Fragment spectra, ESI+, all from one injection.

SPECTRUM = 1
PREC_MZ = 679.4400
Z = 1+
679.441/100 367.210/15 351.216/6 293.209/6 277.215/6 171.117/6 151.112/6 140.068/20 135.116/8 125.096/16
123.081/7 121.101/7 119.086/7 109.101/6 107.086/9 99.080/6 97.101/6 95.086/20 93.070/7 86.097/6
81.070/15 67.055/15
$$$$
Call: By mass alone: 171.117 C13H15+, 135.116 C10H15+, 119.086 C9H11+, 109.101 C8H13+, 107.086 C8H11+, 97.101 C7H13+, 95.086 C7H11+, 93.070 C7H9+, 86.097 C5H12N+, 81.070 C6H9+, 67.055 C5H7+. Possible markers: 86.097 (leucine or isoleucine immonium). tR 284 s.

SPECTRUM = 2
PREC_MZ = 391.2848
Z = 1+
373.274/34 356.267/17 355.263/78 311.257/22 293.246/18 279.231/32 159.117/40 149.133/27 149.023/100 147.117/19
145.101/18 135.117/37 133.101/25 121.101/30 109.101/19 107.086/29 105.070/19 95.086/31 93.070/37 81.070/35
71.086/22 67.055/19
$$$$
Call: Composition C24H39O4+; not identified further. This scan alone may not settle the call. Confidence 0.94. tR 277 s.
Annotated peaks: 67.055 = C5H7+ | 71.086 = C5H11+ | 81.070 = C6H9+ | 93.070 = C7H9+ | 95.086 = C7H11+ | 105.070 = C8H9+ | 107.086 = C8H11+ | 109.101 = C8H13+ | 135.117 = C10H15+ | 145.101 = C11H13+ | 147.117 = C11H15+ | 149.023 = C8H5O3+ | 149.133 = C11H17+ | 159.117 = C12H15+ | 279.231 = C18H31O2+ (C6H8O2 lost) | 293.246 = C19H33O2+ (C5H6O2 lost) | 311.257 = C19H35O3+ (C5H4O lost) | 355.263 = C24H35O2+ (2 H2O lost) | 373.274 = C24H37O3+ (H2O lost)

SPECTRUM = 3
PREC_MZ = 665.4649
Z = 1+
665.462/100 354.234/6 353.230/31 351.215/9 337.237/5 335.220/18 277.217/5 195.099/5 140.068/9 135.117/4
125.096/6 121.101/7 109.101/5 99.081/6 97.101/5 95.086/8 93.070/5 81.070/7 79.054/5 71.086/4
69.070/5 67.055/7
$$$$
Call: Ion formula probably C36H66NaO9+. This scan alone may not settle the call. Confidence 0.67. tR 302 s.
Annotated peaks: 67.055 = C5H7+ | 69.070 = C5H9+ | 71.086 = C5H11+ | 79.054 = C6H7+ | 81.070 = C6H9+ | 93.070 = C7H9+ | 95.086 = C7H11+ | 97.101 = C7H13+ | 99.081 = C6H11O+ | 109.101 = C8H13+ | 125.096 = C8H13O+ | 135.117 = C10H15+ | 195.099 = C9H16NaO3+ | 277.217 = C18H29O2+ | 665.462 = C36H66NaO9+ precursor

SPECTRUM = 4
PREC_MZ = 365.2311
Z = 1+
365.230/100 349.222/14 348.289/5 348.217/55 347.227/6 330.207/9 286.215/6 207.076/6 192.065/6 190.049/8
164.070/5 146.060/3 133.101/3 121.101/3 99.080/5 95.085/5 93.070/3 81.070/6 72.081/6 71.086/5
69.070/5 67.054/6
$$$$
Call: Ion formula probably C21H33O5+. The call may need more than this one scan. tR 275 s.

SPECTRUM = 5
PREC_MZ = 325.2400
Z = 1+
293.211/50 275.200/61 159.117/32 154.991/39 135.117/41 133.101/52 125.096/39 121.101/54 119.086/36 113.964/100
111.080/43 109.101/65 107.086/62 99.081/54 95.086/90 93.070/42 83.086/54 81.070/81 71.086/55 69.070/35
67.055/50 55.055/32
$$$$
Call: Composition C19H33O4+; not identified further. Confidence 1.00. tR 308 s.
Annotated peaks: 55.055 = C4H7+ | 67.055 = C5H7+ | 69.070 = C5H9+ | 71.086 = C5H11+ | 81.070 = C6H9+ | 83.086 = C6H11+ | 93.070 = C7H9+ | 95.086 = C7H11+ | 99.081 = C6H11O+ | 107.086 = C8H11+ | 109.101 = C8H13+ | 111.080 = C7H11O+ | 119.086 = C9H11+ | 125.096 = C8H13O+ | 135.117 = C10H15+ (C9H18O4 lost) | 159.117 = C12H15+ (C7H18O4 lost) | 275.200 = C18H27O2+ (CH6O2 lost) | 293.211 = C18H29O3+ (CH4O lost)

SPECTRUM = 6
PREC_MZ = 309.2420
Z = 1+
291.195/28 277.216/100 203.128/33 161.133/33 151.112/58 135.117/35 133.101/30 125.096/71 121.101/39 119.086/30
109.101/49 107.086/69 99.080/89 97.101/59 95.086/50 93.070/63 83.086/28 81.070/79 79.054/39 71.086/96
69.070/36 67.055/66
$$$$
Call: A weak lead: FA 18:3;O methyl ester, C19H32O3, [M+H]+. Confidence 0.62. tR 256 s.
Annotated peaks: 67.055 = C5H7+ | 69.070 = C5H9+ | 71.086 = C5H11+ | 79.054 = C6H7+ | 81.070 = C6H9+ | 83.086 = C6H11+ | 93.070 = C7H9+ | 95.086 = C7H11+ | 97.101 = C7H13+ | 99.080 = C6H11O+ | 107.086 = C8H11+ | 109.101 = C8H13+ | 119.086 = C9H11+ (C10H22O3 lost) | 125.096 = C8H13O+ (C11H20O2 lost) | 135.117 = C10H15+ (C9H18O3 lost) | 151.112 = C10H15O+ (C9H18O2 lost) | 161.133 = C12H17+ (C7H16O3 lost) | 277.216 = C18H29O2+ (CH4O lost)

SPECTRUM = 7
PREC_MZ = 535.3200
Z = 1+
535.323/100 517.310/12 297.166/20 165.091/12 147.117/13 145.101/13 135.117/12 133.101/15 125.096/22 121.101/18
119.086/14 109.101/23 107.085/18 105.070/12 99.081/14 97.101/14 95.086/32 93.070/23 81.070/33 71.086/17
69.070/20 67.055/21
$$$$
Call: Precursor loses H2O to 517.310. By mass alone: 147.117 C11H15+, 145.101 C11H13+, 135.117 C10H15+, 119.086 C9H11+, 109.101 C8H13+, 107.085 C8H11+, 105.070 C8H9+, 97.101 C7H13+, 95.086 C7H11+, 93.070 C7H9+, 81.070 C6H9+, 71.086 C5H11+, 69.070 C5H9+, 67.055 C5H7+. Formula candidates: C37H43O3+, score 0.43; C25H47N2O10+, score 0.24. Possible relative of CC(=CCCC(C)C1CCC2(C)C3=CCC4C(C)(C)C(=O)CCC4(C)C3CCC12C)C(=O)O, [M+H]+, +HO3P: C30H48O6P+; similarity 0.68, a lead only. tR 304 s.

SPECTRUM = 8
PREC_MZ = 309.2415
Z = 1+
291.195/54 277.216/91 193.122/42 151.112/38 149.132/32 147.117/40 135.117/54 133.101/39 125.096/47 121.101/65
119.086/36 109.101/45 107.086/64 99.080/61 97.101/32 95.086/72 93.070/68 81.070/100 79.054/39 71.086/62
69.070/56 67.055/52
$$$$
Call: Probably FA 18:3;O methyl ester, C19H32O3, as [M+H]+. Confidence 0.71. tR 304 s.
Annotated peaks: 67.055 = C5H7+ | 69.070 = C5H9+ | 71.086 = C5H11+ | 79.054 = C6H7+ | 81.070 = C6H9+ | 93.070 = C7H9+ | 95.086 = C7H11+ | 97.101 = C7H13+ | 99.080 = C6H11O+ | 107.086 = C8H11+ | 109.101 = C8H13+ | 119.086 = C9H11+ (C10H22O3 lost) | 125.096 = C8H13O+ (C11H20O2 lost) | 135.117 = C10H15+ (C9H18O3 lost) | 147.117 = C11H15+ (C8H18O3 lost) | 149.132 = C11H17+ (C8H16O3 lost) | 151.112 = C10H15O+ (C9H18O2 lost) | 193.122 = C12H17O2+ (C7H16O lost) | 277.216 = C18H29O2+ (CH4O lost)

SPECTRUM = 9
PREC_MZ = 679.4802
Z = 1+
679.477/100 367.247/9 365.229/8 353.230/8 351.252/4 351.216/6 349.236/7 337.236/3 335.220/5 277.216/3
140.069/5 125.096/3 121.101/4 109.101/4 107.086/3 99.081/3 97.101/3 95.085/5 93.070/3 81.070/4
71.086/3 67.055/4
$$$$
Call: By mass alone: 109.101 C8H13+, 107.086 C8H11+, 97.101 C7H13+, 95.085 C7H11+, 93.070 C7H9+, 81.070 C6H9+, 71.086 C5H11+, 67.055 C5H7+. Formula candidates: C39H67O9+, score 0.24. tR 315 s.

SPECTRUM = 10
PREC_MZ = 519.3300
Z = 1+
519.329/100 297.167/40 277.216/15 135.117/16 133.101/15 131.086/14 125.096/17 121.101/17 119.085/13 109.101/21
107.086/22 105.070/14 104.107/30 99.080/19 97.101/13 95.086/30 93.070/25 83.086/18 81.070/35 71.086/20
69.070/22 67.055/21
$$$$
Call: Ion formula probably C25H52KO8+. This ion alone may not settle the call. Confidence 0.58. tR 312 s.
Annotated peaks: 67.055 = C5H7+ | 69.070 = C5H9+ | 71.086 = C5H11+ | 81.070 = C6H9+ | 83.086 = C6H11+ | 93.070 = C7H9+ | 95.086 = C7H11+ | 97.101 = C7H13+ | 99.080 = C6H11O+ | 105.070 = C8H9+ | 107.086 = C8H11+ | 109.101 = C8H13+ | 119.085 = C9H11+ | 125.096 = C8H13O+ | 131.086 = C10H11+ | 135.117 = C10H15+ | 277.216 = C18H29O2+ | 519.329 = C25H52KO8+ precursor

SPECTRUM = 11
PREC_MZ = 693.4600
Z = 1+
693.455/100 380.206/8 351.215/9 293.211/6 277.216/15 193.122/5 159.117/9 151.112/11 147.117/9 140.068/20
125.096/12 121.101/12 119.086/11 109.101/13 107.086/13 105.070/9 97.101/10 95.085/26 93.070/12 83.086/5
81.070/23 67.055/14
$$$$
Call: By mass alone: 159.117 C12H15+, 147.117 C11H15+, 119.086 C9H11+, 109.101 C8H13+, 107.086 C8H11+, 105.070 C8H9+, 97.101 C7H13+, 95.085 C7H11+, 93.070 C7H9+, 83.086 C6H11+, 81.070 C6H9+, 67.055 C5H7+. tR 300 s.

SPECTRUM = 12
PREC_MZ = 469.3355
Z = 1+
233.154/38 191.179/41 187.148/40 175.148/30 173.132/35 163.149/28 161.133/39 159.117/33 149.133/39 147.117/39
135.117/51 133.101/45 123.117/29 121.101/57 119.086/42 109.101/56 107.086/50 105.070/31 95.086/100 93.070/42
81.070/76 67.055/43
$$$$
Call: C30H45O4+; most likely C30H44O4 as [M+H]+. No structure assigned. Confidence 0.79. tR 305 s.
Annotated peaks: 67.055 = C5H7+ | 81.070 = C6H9+ | 93.070 = C7H9+ | 95.086 = C7H11+ | 105.070 = C8H9+ | 107.086 = C8H11+ | 109.101 = C8H13+ | 119.086 = C9H11+ | 123.117 = C9H15+ | 135.117 = C10H15+ | 147.117 = C11H15+ | 149.133 = C11H17+ | 159.117 = C12H15+ | 161.133 = C12H17+ | 163.149 = C12H19+ | 173.132 = C13H17+ | 175.148 = C13H19+ | 187.148 = C14H19+ | 191.179 = C14H23+ | 233.154 = C15H21O2+

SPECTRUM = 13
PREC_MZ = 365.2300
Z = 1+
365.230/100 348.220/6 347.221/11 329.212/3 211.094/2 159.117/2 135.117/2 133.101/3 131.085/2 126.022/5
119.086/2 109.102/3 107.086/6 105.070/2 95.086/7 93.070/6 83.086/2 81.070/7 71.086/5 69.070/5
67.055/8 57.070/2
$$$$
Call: Precursor loses H2O to 347.221. By mass alone: 159.117 C12H15+, 135.117 C10H15+, 131.085 C10H11+, 119.086 C9H11+, 109.102 C8H13+, 107.086 C8H11+, 105.070 C8H9+, 95.086 C7H11+, 93.070 C7H9+, 83.086 C6H11+, 81.070 C6H9+, 71.086 C5H11+, 69.070 C5H9+, 67.055 C5H7+, 57.070 C4H9+. tR 289 s.

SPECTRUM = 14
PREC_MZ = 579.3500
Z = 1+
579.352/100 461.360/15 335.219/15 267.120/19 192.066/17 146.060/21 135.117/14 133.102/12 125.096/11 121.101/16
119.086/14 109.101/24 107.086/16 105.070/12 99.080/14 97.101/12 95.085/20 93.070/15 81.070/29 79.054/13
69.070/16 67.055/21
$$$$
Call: By mass alone: 135.117 C10H15+, 119.086 C9H11+, 109.101 C8H13+, 107.086 C8H11+, 105.070 C8H9+, 97.101 C7H13+, 95.085 C7H11+, 93.070 C7H9+, 81.070 C6H9+, 79.054 C6H7+, 69.070 C5H9+, 67.055 C5H7+. tR 288 s.

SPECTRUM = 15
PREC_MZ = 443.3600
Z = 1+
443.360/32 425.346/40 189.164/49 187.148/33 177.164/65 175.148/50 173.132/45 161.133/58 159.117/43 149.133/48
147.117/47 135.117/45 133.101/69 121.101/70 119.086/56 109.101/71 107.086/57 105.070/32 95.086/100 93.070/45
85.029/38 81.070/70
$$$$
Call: Formula candidates: C23H47N4O4+, score 0.74. If right, neutral C23H46N4O4, [M+H]+. Assuming C23H47N4O4+: main product ions: 425.346 C23H45N4O3+, 189.164 C14H21+, 187.148 C14H19+, 177.164 C13H21+, 175.148 C13H19+, 173.132 C13H17+, 161.133 C12H17+, 159.117 C12H15+, 149.133 C11H17+, 147.117 C11H15+, 135.117 C10H15+, 119.086 C9H11+, 109.101 C8H13+, 107.086 C8H11+, 105.070 C8H9+, 95.086 C7H11+, 93.070 C7H9+, 85.029 C4H5O2+, 81.070 C6H9+. tR 298 s.

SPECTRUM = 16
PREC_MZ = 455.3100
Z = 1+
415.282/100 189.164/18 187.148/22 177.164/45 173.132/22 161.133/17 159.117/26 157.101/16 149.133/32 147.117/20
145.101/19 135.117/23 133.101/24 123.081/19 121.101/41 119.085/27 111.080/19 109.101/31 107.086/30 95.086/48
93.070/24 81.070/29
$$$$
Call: Formula candidates: C24H43N2O6+, score 0.56. If right, neutral C24H42N2O6, [M+H]+. Assuming C24H43N2O6+: peaks explained: 415.282 C21H39N2O6+, 189.164 C14H21+, 187.148 C14H19+, 177.164 C13H21+, 173.132 C13H17+, 161.133 C12H17+, 159.117 C12H15+, 157.101 C12H13+, 149.133 C11H17+, 147.117 C11H15+, 145.101 C11H13+, 135.117 C10H15+, 123.081 C8H11O+, 119.085 C9H11+, 111.080 C7H11O+, 109.101 C8H13+, 107.086 C8H11+, 95.086 C7H11+, 93.070 C7H9+, 81.070 C6H9+. tR 298 s.

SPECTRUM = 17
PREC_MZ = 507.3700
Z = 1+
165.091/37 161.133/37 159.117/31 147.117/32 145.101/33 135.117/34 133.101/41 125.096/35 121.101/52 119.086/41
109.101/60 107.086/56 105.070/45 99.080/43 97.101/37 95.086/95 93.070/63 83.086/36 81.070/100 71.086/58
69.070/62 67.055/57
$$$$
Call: By mass alone: 161.133 C12H17+, 159.117 C12H15+, 147.117 C11H15+, 145.101 C11H13+, 135.117 C10H15+, 119.086 C9H11+, 109.101 C8H13+, 107.086 C8H11+, 105.070 C8H9+, 97.101 C7H13+, 95.086 C7H11+, 93.070 C7H9+, 83.086 C6H11+, 81.070 C6H9+, 71.086 C5H11+, 69.070 C5H9+, 67.055 C5H7+. tR 308 s.

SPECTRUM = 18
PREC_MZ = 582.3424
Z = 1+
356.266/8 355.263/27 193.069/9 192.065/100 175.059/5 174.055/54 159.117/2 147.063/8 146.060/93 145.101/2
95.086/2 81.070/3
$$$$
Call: C34H48NO7+; most likely C34H47NO7 as [M+H]+. No structure assigned. Likely class: Steroids and steroid derivatives. This scan alone may not settle the call. Confidence 0.90. tR 302 s.
Chance of each structure for C34H47NO7 [M+H]+: CC(CCC(=O)O)C1CCC2C3C(O)CC4CC(OC(=O)CC5C(=O)Nc6ccccc65)CCC4(C)C3CC(O)C12C (in silico) 13% | other 87%
Annotated peaks: 146.060 = C9H8NO+ | 174.055 = C10H8NO2+ | 192.065 = C10H10NO3+ | 355.263 = C24H35O2+

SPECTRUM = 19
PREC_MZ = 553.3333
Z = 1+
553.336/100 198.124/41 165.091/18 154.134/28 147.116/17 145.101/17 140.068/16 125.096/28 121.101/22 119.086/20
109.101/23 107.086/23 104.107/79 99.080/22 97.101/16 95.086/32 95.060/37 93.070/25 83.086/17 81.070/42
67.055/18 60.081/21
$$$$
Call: By mass alone: 147.116 C11H15+, 145.101 C11H13+, 119.086 C9H11+, 109.101 C8H13+, 107.086 C8H11+, 104.107 C5H14NO+, 97.101 C7H13+, 95.086 C7H11+, 95.060 C5H7N2+, 93.070 C7H9+, 83.086 C6H11+, 81.070 C6H9+, 67.055 C5H7+, 60.081 C3H10N+. Possible markers: 104.107 (choline). Formula candidates: C25H49N2O11+, score 0.30. tR 280 s.

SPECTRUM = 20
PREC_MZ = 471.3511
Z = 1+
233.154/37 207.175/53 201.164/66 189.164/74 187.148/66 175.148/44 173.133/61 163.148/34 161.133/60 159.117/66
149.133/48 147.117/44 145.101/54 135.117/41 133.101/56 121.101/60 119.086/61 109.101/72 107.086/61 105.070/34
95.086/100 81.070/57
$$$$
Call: By mass alone: 173.133 C13H17+, 163.148 C12H19+, 161.133 C12H17+, 159.117 C12H15+, 149.133 C11H17+, 147.117 C11H15+, 145.101 C11H13+, 135.117 C10H15+, 119.086 C9H11+, 109.101 C8H13+, 107.086 C8H11+, 105.070 C8H9+, 95.086 C7H11+, 81.070 C6H9+. Formula candidates: C27H51O4S+, score 0.18. tR 259 s.

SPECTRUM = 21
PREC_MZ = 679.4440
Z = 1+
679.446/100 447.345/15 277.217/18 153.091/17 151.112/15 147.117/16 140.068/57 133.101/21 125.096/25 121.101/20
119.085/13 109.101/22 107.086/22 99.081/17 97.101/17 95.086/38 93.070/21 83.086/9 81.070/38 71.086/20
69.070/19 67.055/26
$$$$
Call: By mass alone: 147.117 C11H15+, 119.085 C9H11+, 109.101 C8H13+, 107.086 C8H11+, 97.101 C7H13+, 95.086 C7H11+, 93.070 C7H9+, 83.086 C6H11+, 81.070 C6H9+, 71.086 C5H11+, 69.070 C5H9+, 67.055 C5H7+. tR 305 s.

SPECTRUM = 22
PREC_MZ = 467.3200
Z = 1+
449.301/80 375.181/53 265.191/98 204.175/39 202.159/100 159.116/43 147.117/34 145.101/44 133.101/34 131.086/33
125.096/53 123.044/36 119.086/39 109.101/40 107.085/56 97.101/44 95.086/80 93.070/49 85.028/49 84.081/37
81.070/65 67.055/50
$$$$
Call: By mass alone: 147.117 C11H15+, 145.101 C11H13+, 131.086 C10H11+, 119.086 C9H11+, 109.101 C8H13+, 107.085 C8H11+, 97.101 C7H13+, 95.086 C7H11+, 93.070 C7H9+, 85.028 C4H5O2+, 84.081 C5H10N+, 81.070 C6H9+, 67.055 C5H7+. Possible markers: 84.081 (lysine or pipecolate immonium). tR 250 s.

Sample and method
Organism or sample type: Mus musculus
Mass spectrometer: Q Exactive
Preparation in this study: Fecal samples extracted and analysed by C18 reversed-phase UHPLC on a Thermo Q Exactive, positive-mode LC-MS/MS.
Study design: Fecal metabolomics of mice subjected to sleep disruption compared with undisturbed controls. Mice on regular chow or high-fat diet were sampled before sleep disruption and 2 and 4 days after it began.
Sample: time: before sleep disruption; method: C18 RP UHPLC, Q Exactive, positive mode; treatment: control (no sleep disruption); material: feces; strain: C57BL/6N; latitude and longitude as deposited: 42.06 N, 87.67 W; medium: regular chow diet
Study: ONR MouseStudy
Accession: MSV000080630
